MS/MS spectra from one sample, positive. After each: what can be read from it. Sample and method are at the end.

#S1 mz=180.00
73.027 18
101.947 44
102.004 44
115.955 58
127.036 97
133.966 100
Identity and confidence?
Reads as inorganic or metal-containing ion. This scan alone may not settle the call. Estimated probability 0.78. Retention time: 1.5 min.

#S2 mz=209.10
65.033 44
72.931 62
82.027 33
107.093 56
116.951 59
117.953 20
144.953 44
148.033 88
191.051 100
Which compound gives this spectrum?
Reads as inorganic or metal-containing ion. This scan alone may not settle the call. Estimated probability 0.78. Retention time: 1.5 min.

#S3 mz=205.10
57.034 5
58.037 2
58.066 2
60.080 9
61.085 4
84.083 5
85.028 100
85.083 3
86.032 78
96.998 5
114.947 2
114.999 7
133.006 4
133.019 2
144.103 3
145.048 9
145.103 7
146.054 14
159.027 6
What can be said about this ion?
Reads as inorganic or metal-containing ion. This scan alone may not settle the call. Estimated probability 0.78. Retention time: 1.5 min.

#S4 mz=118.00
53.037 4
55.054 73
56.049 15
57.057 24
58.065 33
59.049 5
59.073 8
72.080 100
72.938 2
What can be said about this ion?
Reads as inorganic or metal-containing ion. This scan alone may not settle the call. Estimated probability 0.78. Retention time: 1.5 min.

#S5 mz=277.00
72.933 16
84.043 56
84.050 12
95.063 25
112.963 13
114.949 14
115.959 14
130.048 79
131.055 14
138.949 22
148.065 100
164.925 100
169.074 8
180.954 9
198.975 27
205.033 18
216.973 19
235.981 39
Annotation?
Reads as inorganic or metal-containing ion. This scan alone may not settle the call. Estimated probability 0.78. Retention time: 1.5 min.

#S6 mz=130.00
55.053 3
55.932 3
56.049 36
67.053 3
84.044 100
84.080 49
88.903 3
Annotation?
Reads as inorganic or metal-containing ion. This scan alone may not settle the call. Estimated probability 0.78. Retention time: 1.5 min.

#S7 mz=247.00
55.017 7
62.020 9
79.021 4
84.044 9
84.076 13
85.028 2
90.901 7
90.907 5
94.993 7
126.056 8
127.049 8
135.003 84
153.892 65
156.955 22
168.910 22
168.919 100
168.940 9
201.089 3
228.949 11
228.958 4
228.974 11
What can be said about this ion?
Reads as inorganic or metal-containing ion. This scan alone may not settle the call. Estimated probability 0.78. Retention time: 1.5 min.

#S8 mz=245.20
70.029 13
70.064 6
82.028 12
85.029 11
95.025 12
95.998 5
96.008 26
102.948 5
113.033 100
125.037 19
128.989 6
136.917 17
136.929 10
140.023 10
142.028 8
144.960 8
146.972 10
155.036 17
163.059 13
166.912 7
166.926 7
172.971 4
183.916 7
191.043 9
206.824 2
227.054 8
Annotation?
Reads as inorganic or metal-containing ion. This scan alone may not settle the call. Estimated probability 0.78. Retention time: 1.5 min.

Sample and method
Species: Mus musculus
Acquired on: ABI Sciex 5600 TripleTOF
Sample: material: serum; treatment: untreated control; genotype: wild type; chromatography: Reversed phase; ACQUITY UPLC BEH C18 (100 x 2.1mm,1.7um)
Dataset: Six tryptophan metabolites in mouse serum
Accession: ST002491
